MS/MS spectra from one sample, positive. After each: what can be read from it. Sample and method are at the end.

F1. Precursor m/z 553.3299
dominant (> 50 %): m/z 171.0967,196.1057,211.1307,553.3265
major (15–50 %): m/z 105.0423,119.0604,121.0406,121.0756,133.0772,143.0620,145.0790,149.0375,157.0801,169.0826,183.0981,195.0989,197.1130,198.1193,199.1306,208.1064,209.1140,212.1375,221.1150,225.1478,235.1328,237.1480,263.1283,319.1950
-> Small ions: 121.0756 C7H9N2+, 119.0604 C7H7N2+. Elutes at 7.2 min.

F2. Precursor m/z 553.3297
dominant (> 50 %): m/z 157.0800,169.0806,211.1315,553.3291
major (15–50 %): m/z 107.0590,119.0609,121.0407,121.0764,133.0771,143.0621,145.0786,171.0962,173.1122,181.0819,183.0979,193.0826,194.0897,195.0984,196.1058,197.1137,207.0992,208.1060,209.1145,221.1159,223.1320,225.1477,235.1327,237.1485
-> Small ions: 121.0764 C7H9N2+, 119.0609 C7H7N2+. Elutes at 6.8 min.

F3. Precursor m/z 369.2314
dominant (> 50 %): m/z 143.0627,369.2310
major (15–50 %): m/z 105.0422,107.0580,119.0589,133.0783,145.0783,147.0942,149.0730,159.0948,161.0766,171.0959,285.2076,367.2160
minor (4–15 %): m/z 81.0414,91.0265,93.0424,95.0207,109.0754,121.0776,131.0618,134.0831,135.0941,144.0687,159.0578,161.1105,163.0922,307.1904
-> Unassigned. Elutes at 6.9 min.

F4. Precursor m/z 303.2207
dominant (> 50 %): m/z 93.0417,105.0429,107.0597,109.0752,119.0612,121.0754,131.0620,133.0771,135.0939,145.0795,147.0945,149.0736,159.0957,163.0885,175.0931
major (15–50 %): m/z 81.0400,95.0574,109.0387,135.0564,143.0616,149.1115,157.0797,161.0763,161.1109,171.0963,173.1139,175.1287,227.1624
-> Unassigned. Elutes at 6.2 min.

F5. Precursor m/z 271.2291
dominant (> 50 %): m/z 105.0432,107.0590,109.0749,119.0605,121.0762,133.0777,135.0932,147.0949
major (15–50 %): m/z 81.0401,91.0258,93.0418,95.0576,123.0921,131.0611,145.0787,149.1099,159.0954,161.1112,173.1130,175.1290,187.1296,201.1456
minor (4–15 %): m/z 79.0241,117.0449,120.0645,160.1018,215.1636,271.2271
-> No annotation. Elutes at 6.9 min.

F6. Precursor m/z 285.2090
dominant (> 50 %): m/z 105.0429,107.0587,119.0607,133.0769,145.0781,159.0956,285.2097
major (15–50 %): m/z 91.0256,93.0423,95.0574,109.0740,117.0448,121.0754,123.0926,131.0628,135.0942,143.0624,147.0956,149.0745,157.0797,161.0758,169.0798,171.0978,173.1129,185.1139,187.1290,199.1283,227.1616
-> Small ions: 119.0607 C7H7N2+, 117.0448 C7H5N2+. Elutes at 6.4 min.

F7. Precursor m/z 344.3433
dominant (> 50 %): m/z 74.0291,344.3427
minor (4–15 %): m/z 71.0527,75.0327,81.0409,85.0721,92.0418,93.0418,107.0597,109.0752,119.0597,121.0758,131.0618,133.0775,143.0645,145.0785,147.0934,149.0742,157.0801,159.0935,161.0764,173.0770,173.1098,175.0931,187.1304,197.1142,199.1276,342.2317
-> Small ions: 121.0758 C7H9N2+. Elutes at 6.8 min.

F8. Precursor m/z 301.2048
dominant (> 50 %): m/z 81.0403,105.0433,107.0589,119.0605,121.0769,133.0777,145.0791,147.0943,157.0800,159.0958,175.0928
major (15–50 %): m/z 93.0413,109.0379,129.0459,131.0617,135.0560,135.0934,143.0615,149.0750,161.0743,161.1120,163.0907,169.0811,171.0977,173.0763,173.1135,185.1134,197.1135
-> Unassigned. Elutes at 6.4 min.

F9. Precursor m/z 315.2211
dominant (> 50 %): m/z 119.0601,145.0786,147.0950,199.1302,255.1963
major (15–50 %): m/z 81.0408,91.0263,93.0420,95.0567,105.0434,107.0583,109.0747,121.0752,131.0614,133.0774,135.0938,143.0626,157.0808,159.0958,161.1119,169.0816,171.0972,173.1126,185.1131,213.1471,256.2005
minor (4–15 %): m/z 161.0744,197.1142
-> No confident match or formula. Elutes at 6.6 min.

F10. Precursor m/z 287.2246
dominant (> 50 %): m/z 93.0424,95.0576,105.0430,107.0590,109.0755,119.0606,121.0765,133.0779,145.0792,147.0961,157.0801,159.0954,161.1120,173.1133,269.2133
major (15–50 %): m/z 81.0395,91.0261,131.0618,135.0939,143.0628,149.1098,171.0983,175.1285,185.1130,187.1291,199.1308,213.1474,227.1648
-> Precursor loses H2O to 269.2133. Small ions: 121.0765 C7H9N2+, 119.0606 C7H7N2+. Elutes at 7.1 min.

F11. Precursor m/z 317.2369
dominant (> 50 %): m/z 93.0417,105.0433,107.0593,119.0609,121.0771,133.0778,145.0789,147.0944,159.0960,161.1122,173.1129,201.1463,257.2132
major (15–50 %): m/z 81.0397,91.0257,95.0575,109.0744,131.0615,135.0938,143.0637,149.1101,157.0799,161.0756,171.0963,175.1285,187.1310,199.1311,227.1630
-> Unknown. Elutes at 6.3 min.

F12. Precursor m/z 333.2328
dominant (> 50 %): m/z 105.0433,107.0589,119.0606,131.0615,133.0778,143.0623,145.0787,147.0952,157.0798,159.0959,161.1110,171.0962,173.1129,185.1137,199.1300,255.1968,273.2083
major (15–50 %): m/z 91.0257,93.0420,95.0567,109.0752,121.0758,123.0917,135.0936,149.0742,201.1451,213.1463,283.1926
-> Small ions: 123.0917 C7H11N2+, 121.0758 C7H9N2+, 119.0606 C7H7N2+. Elutes at 6.4 min.

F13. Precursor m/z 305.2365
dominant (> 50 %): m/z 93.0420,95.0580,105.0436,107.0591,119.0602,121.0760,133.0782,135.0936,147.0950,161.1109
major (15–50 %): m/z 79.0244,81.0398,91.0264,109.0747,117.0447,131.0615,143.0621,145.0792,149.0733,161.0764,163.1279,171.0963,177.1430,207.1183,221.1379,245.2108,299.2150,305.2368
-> Unassigned. Elutes at 7.2 min.

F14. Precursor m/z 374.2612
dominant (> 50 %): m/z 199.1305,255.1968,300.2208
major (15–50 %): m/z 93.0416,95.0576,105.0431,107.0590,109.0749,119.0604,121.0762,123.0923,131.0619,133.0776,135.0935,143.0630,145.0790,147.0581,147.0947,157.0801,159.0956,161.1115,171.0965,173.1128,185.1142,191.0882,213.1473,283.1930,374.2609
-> Small ions: 121.0762 C7H9N2+, 119.0604 C7H7N2+. Elutes at 6.5 min.

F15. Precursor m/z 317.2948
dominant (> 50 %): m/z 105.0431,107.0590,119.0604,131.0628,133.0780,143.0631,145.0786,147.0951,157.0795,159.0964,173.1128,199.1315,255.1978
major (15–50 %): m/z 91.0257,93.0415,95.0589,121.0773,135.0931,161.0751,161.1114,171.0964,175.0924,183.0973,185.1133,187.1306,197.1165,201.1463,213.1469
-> Small ions: 119.0604 C7H7N2+. Elutes at 6.5 min.

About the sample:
Organism: Sarcophyton glaucum
MS platform: maXis
Preparation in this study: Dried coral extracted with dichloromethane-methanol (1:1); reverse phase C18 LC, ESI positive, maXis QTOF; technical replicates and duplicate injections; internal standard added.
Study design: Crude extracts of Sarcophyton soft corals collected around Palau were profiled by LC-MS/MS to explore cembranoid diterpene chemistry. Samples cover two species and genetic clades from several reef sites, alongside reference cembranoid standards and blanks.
Material: soft coral crude extract
Latitude and longitude as deposited: 6.98 N, 134.22 E
Strain: S. glaucum clade F
Method: C18 reverse phase, ESI positive, maXis
Extract: dichloromethane-methanol (1:1)
Setting: Peleliu
Project: Sarcophyton coral samples from Palau
